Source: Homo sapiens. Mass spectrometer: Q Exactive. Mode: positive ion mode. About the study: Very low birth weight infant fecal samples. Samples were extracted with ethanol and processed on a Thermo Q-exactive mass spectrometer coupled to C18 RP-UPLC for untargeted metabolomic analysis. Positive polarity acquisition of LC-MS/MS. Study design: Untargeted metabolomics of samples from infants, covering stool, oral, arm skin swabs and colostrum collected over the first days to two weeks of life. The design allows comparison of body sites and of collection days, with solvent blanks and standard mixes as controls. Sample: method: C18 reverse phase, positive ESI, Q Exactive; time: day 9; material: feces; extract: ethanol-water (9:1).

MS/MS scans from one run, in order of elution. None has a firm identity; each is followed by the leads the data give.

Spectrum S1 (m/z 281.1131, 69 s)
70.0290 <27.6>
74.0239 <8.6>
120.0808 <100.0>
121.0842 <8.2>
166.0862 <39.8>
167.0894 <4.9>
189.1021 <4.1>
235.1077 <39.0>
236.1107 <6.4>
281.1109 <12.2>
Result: [M+H]+ of C13H16N2O5; best candidate, uncertain: beta-aspartyl-phenylalanine, NC(CC(=O)NC(Cc1ccccc1)C(=O)O)C(=O)O.
Peak assignments: m/z 281.1109 precursor; m/z 235.1077 C12H15N2O3+ loss of CH2O2; m/z 189.1021 C11H13N2O+ loss of C2H4O4; m/z 166.0862 C9H12NO2+; m/z 120.0808 C8H10N+; m/z 74.0239 C2H4NO2+; m/z 70.0290 C3H4NO+
Structure candidates for C13H16N2O5 [M+H]+, most likely first: beta-aspartyl-phenylalanine, NC(CC(=O)NC(Cc1ccccc1)C(=O)O)C(=O)O, p=0.62; Asp-Phe, NC(CC(=O)O)C(=O)NC(Cc1ccccc1)C(=O)O, p=0.05; not listed, p=0.33

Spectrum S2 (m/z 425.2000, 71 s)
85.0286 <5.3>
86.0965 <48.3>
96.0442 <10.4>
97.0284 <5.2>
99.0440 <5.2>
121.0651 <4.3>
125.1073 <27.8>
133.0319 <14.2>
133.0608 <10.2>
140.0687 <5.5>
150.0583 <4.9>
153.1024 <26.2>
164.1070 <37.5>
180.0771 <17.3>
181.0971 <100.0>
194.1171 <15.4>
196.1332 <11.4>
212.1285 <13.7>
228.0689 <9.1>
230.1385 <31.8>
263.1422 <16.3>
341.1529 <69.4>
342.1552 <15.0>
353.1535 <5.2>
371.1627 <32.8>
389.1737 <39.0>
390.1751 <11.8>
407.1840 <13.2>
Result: Fragments with one fitting formula: 125.1073 C7H13N2+, 86.0965 C5H12N+, 85.0286 C4H5O2+. Possible markers: 86.0965 (leucine or isoleucine immonium). No confident formula. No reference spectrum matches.

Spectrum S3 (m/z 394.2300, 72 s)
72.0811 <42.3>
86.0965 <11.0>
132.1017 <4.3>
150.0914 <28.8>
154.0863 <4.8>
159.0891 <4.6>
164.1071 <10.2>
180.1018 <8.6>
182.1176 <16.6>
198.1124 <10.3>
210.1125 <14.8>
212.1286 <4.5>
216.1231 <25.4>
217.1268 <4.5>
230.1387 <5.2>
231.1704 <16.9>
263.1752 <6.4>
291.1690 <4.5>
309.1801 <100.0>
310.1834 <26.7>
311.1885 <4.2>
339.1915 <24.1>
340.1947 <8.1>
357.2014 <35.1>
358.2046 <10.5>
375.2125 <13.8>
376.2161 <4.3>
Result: Fragments with one fitting formula: 86.0965 C5H12N+, 72.0811 C4H10N+. No confident formula. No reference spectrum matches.

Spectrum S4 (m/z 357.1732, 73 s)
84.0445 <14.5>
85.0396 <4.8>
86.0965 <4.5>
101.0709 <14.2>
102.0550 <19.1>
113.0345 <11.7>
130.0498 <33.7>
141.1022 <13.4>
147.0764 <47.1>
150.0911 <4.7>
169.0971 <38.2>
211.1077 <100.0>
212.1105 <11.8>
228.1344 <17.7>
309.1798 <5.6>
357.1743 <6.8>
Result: Fragments with one fitting formula: 147.0764 C5H11N2O3+, 130.0498 C5H8NO3+, 113.0345 C4H5N2O2+, 102.0550 C4H8NO2+, 101.0709 C4H9N2O+, 84.0445 C4H6NO+. No confident formula. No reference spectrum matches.

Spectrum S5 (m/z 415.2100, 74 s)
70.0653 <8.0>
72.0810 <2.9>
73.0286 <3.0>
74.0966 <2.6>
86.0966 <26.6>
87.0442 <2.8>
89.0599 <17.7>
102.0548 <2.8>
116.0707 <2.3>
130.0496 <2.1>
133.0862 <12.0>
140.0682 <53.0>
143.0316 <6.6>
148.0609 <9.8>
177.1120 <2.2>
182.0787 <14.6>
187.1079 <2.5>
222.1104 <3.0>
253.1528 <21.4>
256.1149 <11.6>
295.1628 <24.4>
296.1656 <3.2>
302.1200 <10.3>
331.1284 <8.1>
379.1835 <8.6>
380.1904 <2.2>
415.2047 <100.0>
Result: Fragments with one fitting formula: 133.0862 C6H13O3+, 102.0548 C4H8NO2+, 89.0599 C4H9O2+, 87.0442 C4H7O2+, 86.0966 C5H12N+, 73.0286 C3H5O2+, 72.0810 C4H10N+, 70.0653 C4H8N+. Possible markers: 133.0862 (polyethylene glycol unit), 89.0599 (polyethylene glycol unit), 86.0966 (leucine or isoleucine immonium). No confident formula. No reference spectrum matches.

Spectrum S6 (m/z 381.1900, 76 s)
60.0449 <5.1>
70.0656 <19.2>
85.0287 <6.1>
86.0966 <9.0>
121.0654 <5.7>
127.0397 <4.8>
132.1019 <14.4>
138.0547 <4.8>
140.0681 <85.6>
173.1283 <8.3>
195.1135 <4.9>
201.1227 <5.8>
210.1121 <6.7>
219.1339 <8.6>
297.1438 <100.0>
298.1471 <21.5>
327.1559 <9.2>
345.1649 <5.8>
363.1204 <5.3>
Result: Fragments with one fitting formula: 121.0654 C8H9O+, 86.0966 C5H12N+, 85.0287 C4H5O2+, 70.0656 C4H8N+, 60.0449 C2H6NO+. Possible markers: 70.0656 (proline immonium). No confident formula. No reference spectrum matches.

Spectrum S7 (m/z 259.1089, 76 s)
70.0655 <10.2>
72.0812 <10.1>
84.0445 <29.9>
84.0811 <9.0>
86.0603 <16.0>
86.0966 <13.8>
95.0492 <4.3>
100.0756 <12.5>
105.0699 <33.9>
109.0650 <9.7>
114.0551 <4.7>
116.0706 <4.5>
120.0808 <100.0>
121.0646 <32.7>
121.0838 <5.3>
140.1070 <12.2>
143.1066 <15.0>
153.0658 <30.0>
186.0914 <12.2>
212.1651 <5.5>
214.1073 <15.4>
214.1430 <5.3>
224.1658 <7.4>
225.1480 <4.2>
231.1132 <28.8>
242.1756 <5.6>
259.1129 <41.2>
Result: Neutral losses: CO to 231.1132. Fragments with one fitting formula: 120.0808 C8H10N+, 109.0650 C7H9O+, 105.0699 C8H9+, 86.0603 C4H8NO+, 84.0811 C5H10N+, 84.0445 C4H6NO+, 72.0812 C4H10N+, 70.0655 C4H8N+. Possible markers: 120.0808 (phenylalanine immonium), 84.0445 (glutamate or glutamine fragment). Ranked ion formulas (unconfirmed): C14H15N2O3+, score 0.10. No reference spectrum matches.

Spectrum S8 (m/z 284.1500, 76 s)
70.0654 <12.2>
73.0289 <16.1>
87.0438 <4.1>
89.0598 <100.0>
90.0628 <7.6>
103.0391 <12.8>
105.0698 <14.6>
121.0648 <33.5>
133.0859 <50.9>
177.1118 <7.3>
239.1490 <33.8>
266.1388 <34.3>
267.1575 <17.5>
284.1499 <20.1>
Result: Ion formula probably C14H22NO5+. Another ion of the same compound would help confirm this.
Peak assignments: m/z 284.1499 precursor; m/z 266.1388 C14H20NO4+ loss of H2O; m/z 177.1118 C8H17O4+; m/z 133.0859 C6H13O3+; m/z 121.0648 C8H9O+; m/z 105.0698 C8H9+; m/z 103.0391 C4H7O3+; m/z 89.0598 C4H9O2+; m/z 87.0438 C4H7O2+; m/z 73.0289 C3H5O2+; m/z 70.0654 C4H8N+

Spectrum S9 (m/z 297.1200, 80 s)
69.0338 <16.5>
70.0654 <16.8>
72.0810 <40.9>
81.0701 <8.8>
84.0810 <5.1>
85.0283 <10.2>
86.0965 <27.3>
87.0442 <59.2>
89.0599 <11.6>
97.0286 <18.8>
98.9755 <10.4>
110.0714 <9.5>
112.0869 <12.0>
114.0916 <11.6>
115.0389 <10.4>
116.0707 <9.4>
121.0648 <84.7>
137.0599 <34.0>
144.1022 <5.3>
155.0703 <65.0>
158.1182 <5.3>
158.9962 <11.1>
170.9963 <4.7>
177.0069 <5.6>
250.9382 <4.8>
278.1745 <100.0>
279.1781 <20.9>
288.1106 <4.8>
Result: Fragments with one fitting formula: 158.1182 C8H16NO2+, 144.1022 C7H14NO2+, 116.0707 C5H10NO2+, 115.0389 C5H7O3+, 114.0916 C6H12NO+, 89.0599 C4H9O2+, 87.0442 C4H7O2+, 86.0965 C5H12N+, 85.0283 C4H5O2+, 84.0810 C5H10N+, 81.0701 C6H9+, 72.0810 C4H10N+, 70.0654 C4H8N+, 69.0338 C4H5O+. Possible markers: 86.0965 (leucine or isoleucine immonium), 70.0654 (proline immonium). No confident formula. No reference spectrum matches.

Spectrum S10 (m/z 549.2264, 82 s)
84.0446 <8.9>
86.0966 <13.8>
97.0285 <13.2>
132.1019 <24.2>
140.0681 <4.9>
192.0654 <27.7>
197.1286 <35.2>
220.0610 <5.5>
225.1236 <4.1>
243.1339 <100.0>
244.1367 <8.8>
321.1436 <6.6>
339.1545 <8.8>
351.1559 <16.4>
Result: Fragments with one fitting formula: 86.0966 C5H12N+, 84.0446 C4H6NO+. Ranked ion formulas (unconfirmed): C27H37N2O8S+, score 0.08. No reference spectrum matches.

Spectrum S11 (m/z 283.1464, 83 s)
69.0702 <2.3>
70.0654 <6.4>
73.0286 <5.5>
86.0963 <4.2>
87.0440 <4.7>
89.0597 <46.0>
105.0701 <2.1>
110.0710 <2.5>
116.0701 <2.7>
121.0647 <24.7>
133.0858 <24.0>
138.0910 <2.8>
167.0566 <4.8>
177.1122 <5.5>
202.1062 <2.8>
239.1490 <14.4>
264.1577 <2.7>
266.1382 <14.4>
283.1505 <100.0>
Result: Fragments with one fitting formula: 116.0701 C5H10NO2+, 89.0597 C4H9O2+, 87.0440 C4H7O2+, 86.0963 C5H12N+, 73.0286 C3H5O2+, 70.0654 C4H8N+. Possible markers: 89.0597 (polyethylene glycol unit). No confident formula. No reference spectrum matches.

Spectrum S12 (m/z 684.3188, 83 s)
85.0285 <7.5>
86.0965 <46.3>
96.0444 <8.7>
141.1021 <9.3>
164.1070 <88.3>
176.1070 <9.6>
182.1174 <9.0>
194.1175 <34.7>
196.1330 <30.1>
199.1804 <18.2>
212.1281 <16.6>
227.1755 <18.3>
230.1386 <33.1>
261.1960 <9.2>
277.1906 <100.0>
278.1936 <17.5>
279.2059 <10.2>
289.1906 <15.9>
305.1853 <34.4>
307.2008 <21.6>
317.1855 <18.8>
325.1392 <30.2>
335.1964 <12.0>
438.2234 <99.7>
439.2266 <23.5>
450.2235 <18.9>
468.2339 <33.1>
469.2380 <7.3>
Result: Fragments with one fitting formula: 86.0965 C5H12N+, 85.0285 C4H5O2+. Possible markers: 86.0965 (leucine or isoleucine immonium). No confident formula. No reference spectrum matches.

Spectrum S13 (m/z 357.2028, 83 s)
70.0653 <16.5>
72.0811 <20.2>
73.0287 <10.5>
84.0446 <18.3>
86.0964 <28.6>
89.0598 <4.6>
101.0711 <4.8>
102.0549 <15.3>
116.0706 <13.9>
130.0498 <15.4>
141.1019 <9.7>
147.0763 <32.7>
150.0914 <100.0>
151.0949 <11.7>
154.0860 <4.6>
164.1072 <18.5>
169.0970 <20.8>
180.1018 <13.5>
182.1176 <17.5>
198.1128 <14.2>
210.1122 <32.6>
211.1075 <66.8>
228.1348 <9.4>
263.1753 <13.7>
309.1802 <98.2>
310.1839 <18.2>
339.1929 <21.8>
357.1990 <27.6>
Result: Neutral losses: H2O to 339.1929. Ranked ion formulas (unconfirmed): C17H29N2O6+, score 0.52. The first would be C17H28N2O6 as [M+H]+. Under C17H29N2O6+: peaks explained: 339.1929 C17H27N2O5+, 309.1802 C16H25N2O4+, 263.1753 C15H23N2O2+, 211.1075 C10H15N2O3+, 210.1122 C11H16NO3+, 198.1128 C10H16NO3+, 182.1176 C10H16NO2+, 180.1018 C10H14NO2+, 169.0970 C8H13N2O2+, 164.1072 C10H14NO+, 154.0860 C8H12NO2+, 150.0914 C9H12NO+, 147.0763 C5H11N2O3+, 141.1019 C7H13N2O+, 130.0498 C5H8NO3+, 116.0706 C5H10NO2+, 102.0549 C4H8NO2+, 101.0711 C4H9N2O+, 89.0598 C4H9O2+, 86.0964 C5H12N+, 84.0446 C4H6NO+, 73.0287 C3H5O2+, 72.0811 C4H10N+, 70.0653 C4H8N+. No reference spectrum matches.

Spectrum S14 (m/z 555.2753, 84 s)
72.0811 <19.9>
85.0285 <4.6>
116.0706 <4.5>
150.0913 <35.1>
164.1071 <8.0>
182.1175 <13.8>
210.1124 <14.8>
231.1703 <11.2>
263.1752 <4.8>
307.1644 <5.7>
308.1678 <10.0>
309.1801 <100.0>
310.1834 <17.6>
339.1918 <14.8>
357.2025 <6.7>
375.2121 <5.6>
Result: Neutral losses: C12H20O10 to 231.1703. Fragments with one fitting formula: 72.0811 C4H10N+. No confident formula. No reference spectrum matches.

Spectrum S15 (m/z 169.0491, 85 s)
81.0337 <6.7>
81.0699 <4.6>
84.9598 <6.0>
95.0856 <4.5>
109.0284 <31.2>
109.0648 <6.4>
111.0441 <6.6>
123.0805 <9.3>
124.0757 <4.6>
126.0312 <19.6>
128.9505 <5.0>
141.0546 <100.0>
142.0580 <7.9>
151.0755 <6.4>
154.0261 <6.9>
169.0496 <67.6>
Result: Ion C8H9O4+, likely [M+H]+ of C8H8O4; structure open.
Peak assignments: m/z 169.0496 precursor; m/z 141.0546 C7H9O3+ loss of CO; m/z 126.0312 C6H6O3+•; m/z 111.0441 C6H7O2+ loss of C2H2O2; m/z 109.0284 C6H5O2+ loss of C2H4O2; m/z 81.0699 C6H9+ loss of C2O4; m/z 81.0337 C5H5O+ loss of C3H4O3
Structure candidates for C8H8O4 [M+H]+, most likely first: 2,6-Dimethoxyquinone, COC1=CC(=O)C=C(OC)C1=O, p=0.30; 2,5-Dimethoxy-1,4-benzoquinone, COC1=CC(=O)C(OC)=CC1=O, p=0.17; 4,5-dimethoxycyclohexa-3,5-diene-1,2-dione, COC1=CC(=O)C(=O)C=C1OC, p=0.09; 3,5-dimethoxycyclohexa-3,5-diene-1,2-dione, COC1=CC(=O)C(=O)C(OC)=C1, p=0.05; not listed, p=0.39

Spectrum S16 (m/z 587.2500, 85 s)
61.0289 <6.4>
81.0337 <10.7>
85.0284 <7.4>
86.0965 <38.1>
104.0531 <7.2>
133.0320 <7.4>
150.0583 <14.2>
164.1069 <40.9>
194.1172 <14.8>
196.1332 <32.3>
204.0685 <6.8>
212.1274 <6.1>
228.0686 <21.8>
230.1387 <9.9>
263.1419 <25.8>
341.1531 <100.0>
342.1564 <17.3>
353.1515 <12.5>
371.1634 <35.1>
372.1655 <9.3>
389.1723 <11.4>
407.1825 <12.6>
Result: Fragments with one fitting formula: 86.0965 C5H12N+, 85.0284 C4H5O2+, 61.0289 C2H5O2+. Possible markers: 86.0965 (leucine or isoleucine immonium). No confident formula. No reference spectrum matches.

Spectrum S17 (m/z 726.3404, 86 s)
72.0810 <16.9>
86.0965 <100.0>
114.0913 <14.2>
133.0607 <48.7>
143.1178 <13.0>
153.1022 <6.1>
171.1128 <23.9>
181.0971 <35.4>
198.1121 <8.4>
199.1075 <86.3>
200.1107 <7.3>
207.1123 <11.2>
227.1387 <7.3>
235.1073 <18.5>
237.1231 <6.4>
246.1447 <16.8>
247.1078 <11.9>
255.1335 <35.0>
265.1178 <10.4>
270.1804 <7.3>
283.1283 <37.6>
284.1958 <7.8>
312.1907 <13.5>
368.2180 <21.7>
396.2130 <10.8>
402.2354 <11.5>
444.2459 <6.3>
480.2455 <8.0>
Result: Neutral losses: C12H20O10 to 402.2354. Fragments with one fitting formula: 86.0965 C5H12N+, 72.0810 C4H10N+. Possible markers: 86.0965 (leucine or isoleucine immonium). No confident formula. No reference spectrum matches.

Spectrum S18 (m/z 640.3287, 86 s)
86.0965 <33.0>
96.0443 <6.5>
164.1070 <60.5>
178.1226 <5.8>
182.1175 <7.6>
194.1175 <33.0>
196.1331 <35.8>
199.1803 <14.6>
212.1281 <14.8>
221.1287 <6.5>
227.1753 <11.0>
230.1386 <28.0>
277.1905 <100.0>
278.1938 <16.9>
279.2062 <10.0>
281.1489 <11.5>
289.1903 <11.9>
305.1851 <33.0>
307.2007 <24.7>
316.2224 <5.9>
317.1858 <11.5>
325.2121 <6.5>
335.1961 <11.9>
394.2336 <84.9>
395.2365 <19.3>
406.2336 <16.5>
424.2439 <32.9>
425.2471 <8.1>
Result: Fragments with one fitting formula: 86.0965 C5H12N+. Possible markers: 86.0965 (leucine or isoleucine immonium). No confident formula. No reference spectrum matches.

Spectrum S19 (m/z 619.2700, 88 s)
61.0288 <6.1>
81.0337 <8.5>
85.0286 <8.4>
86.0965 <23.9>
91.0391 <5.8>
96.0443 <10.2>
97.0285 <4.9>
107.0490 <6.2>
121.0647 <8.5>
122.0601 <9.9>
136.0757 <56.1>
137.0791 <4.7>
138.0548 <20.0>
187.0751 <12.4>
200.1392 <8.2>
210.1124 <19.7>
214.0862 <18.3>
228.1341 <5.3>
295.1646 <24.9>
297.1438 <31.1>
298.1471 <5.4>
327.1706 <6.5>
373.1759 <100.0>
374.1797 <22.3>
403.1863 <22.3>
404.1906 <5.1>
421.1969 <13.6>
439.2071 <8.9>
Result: Neutral losses: C12H20O10 to 295.1646. Fragments with one fitting formula: 91.0391 C3H7O3+, 86.0965 C5H12N+, 85.0286 C4H5O2+, 61.0288 C2H5O2+. Possible markers: 86.0965 (leucine or isoleucine immonium). No confident formula. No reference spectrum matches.
